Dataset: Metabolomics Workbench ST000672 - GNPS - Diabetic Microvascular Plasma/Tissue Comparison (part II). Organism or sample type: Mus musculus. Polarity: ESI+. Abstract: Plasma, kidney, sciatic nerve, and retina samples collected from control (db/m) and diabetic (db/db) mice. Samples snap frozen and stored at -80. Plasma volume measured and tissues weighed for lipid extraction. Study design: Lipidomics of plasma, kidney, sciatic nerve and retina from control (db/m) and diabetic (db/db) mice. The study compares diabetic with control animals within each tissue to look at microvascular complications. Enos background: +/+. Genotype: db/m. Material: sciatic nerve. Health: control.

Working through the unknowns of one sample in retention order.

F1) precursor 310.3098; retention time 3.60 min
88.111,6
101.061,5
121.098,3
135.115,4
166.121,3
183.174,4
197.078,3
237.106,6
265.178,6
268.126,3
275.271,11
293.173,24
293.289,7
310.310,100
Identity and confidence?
Tentative composition C20H40NO+.

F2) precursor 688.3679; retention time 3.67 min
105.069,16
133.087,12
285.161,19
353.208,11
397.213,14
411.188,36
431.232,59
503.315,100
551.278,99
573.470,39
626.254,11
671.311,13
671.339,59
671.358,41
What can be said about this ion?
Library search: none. Tentative formulas, best first: C32H59NNaO11S+, score 0.14; C43H50N3O5+, score 0.09. Low-mass fragments fit 133.087 C6H13O3+.

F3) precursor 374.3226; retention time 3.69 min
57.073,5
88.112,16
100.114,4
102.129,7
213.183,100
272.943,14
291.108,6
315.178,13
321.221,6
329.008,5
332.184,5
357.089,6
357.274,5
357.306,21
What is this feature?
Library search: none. No formula scored well. Low-mass fragments fit 102.129 C6H16N+, 88.112 C5H14N+.

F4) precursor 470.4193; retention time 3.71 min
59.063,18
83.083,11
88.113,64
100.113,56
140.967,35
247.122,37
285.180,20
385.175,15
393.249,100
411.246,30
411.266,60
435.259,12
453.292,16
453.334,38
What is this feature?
Tentative composition C28H56NO4+.

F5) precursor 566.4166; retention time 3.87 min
104.109,2
124.997,1
184.073,11 (C5H15NO4P+)
369.351,20 (C27H45+)
394.399,4
548.378,2
548.412,6
564.607,1
566.418,100 (C29H61NO7P+ precursor)
Identity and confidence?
A weak lead: LPC 21:0, C29H60NO7P, [M+H]+. Estimated probability 0.61.

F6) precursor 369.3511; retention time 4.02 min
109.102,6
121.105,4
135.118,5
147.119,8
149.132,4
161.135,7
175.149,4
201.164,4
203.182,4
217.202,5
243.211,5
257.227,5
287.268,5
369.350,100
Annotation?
Composition C27H45+; not identified further.

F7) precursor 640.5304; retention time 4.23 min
89.063,3
133.085,4
177.109,2
250.115,2
250.177,4
250.189,1
341.333,2
341.350,3
413.264,2
413.320,1
580.329,1
610.898,1
623.510,20 (C34H71O9+ loss of NH3)
640.534,100 (C34H74NO9+ precursor)
What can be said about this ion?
Tentative composition C34H74NO9+. The call may need more than this one scan. Estimated probability 0.52.
Structure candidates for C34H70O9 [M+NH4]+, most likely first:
  CCCCCCCCCCCCCCCCCCOCCOCCOCCOCCOCCOCCOCCOCCO (23%)
  none of these (77%)

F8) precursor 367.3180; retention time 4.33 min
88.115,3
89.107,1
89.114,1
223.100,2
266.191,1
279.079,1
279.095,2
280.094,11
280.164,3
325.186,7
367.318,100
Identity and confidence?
Tentative composition C21H44NaO3+. Another ion of the same compound would help confirm this.

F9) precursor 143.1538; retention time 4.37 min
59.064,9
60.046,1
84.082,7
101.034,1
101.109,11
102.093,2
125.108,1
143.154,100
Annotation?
Tentative composition C8H19N2+. Another ion of the same compound would help confirm this.

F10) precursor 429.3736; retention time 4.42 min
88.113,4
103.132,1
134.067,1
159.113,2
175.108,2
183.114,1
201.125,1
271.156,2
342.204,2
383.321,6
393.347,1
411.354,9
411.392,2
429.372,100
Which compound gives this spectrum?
Tentative composition C29H49O2+. This scan alone may not settle the call.

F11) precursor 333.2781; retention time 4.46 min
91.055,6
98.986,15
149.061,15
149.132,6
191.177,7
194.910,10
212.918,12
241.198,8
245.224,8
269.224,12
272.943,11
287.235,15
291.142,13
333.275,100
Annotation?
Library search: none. No formula scored well. Low-mass fragments fit 149.132 C11H17+, 91.055 C7H7+. Often a marker: 91.055 (benzyl or tropylium); isomers are possible.

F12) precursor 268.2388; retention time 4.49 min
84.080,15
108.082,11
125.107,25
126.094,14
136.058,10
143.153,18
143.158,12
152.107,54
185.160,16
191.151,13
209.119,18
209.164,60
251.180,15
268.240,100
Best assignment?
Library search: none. No formula scored well. Low-mass fragments fit 152.107 C9H14NO+, 125.107 C7H13N2+, 84.080 C5H10N+. Often a marker: 84.080 (lysine or pipecolate immonium); isomers are possible.

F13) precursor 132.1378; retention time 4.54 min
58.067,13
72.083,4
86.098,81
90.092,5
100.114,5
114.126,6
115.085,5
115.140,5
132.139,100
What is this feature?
Composition C7H18NO+; not identified further. This scan alone may not settle the call.

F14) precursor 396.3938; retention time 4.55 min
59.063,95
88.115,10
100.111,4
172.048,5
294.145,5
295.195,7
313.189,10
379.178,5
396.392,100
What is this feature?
Tentative composition C24H50N3O+. Another ion of the same compound would help confirm this.

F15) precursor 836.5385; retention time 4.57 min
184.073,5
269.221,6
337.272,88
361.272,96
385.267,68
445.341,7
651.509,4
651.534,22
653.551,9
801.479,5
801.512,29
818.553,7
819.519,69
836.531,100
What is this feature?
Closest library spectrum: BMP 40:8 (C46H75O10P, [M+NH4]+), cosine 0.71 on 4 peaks; too weak to name it. No formula scored well.

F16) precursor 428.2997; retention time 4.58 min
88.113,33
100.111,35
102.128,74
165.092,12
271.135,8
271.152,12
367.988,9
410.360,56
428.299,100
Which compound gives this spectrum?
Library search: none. No formula scored well. Low-mass fragments fit 102.128 C6H16N+, 88.113 C5H14N+.

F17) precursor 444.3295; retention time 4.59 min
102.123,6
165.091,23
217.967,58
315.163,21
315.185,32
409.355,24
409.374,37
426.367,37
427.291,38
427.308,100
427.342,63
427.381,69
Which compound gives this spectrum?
Tentative composition C24H46NO6+. The call may need more than this one scan.

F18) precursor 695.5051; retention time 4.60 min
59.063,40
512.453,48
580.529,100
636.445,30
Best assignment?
Tentative composition C37H73N2NaO6P+.

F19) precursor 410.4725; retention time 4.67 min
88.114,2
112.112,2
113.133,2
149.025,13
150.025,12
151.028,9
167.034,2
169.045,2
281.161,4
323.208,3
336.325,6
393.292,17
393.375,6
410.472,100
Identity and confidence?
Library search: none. No formula scored well. Low-mass fragments fit 113.133 C8H17+, 112.112 C7H14N+.

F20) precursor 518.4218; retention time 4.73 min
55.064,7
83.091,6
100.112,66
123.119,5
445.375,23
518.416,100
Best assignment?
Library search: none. Tentative formulas, best first: C29H60NO4S+, score 0.14. Low-mass fragments fit 100.112 C6H14N+.

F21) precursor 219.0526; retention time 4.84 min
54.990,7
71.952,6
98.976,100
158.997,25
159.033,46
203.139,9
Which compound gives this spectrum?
Reads as metal adduct ion. Estimated probability 0.60.

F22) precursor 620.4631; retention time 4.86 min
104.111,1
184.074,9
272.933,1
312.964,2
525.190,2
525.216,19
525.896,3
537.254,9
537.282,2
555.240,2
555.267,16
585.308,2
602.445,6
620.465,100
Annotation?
Tentative composition C33H67NO7P+.

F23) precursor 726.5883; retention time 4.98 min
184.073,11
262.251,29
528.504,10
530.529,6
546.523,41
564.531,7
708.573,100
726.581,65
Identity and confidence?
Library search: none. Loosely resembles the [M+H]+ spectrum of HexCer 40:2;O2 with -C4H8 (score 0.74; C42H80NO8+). No formula scored well.

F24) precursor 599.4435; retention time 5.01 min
102.031,5
149.077,13
261.121,7
269.219,6
313.274,31 (C19H37O3+)
392.345,16
392.364,7
469.381,100
503.445,9
503.472,15 (C33H61NO2+•)
505.463,15 (C33H61O3+ loss of H2N2O2S)
581.436,65 (C33H61N2O4S+ loss of H2O)
581.477,8
599.446,43 (C33H63N2O5S+ precursor)
Which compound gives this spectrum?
Tentative composition C33H63N2O5S+. Estimated probability 0.73.
Structure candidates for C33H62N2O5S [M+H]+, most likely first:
  CCCCCCCCC=CCCCCCCCCCCCC(=O)SCCNC(=O)CCNC(=O)C(O)C(C)(C)CO (in silico) (12%)
  CCCCCCCCC=CCCCCCCCCCCCC(=O)N(CCC(=O)NCCS)C(=O)C(O)C(C)(C)CO (in silico) (3%)
  none of these (85%)

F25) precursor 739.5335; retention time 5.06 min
550.484,2
556.466,14
680.463,26 (C36H68NNaO7P+ loss of C3H9N)
739.534,100 (C39H77N2NaO7P+ precursor)
Which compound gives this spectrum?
Ion C39H77N2NaO7P+, likely [M+Na]+ of C39H77N2O7P; structure open. Class: Sphingolipids. Estimated probability 0.98.

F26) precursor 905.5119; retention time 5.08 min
283.021,2
286.986,2
515.456,14
599.506,8 (C39H67O4+)
600.509,2
600.521,2
625.529,3
627.533,2
628.526,2
720.508,3
845.443,3
847.656,3
888.376,5
905.502,100
Annotation?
Ion C47H79NaO13P+, likely [M+Na]+ of C47H79O13P; structure open. Class: Glycerophospholipids. Estimated probability 0.76.

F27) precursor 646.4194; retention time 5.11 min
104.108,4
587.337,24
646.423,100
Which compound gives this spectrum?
Tentative composition C32H66KNO7P+. Another ion of the same compound would help confirm this.

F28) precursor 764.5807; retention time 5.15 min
184.073,26 (C9H12O4+•)
313.273,100 (C19H37O3+)
413.268,37 (C26H37O4+)
549.473,26 (C34H63NO4+•)
549.493,29 (C38H63NO+•)
575.499,87
579.505,50
621.484,59 (C41H65O4+)
623.506,19 (C41H67O4+)
706.524,21
706.543,23 (C45H72NO5+ loss of C3H6O)
747.506,19
747.554,45 (C48H75O6+ loss of NH3)
747.592,18
Best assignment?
Tentative composition C48H78NO6+. Estimated probability 0.52.

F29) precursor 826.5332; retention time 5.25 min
184.072,43 (C5H15NO4P+)
311.262,23 (C22H33N+•)
313.273,78 (C19H37O3+)
391.274,18
391.296,13 (C21H44O4P+)
436.339,26
549.488,95 (C35H65O4+)
567.507,41
630.466,12
739.464,31
746.571,90 (C48H76NO5+ loss of HPO3)
808.546,28
808.592,24
826.525,100
Which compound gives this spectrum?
A weak lead: PC 40:10, C48H76NO8P, [M+H]+. The call may need more than this one scan. Estimated probability 0.50.
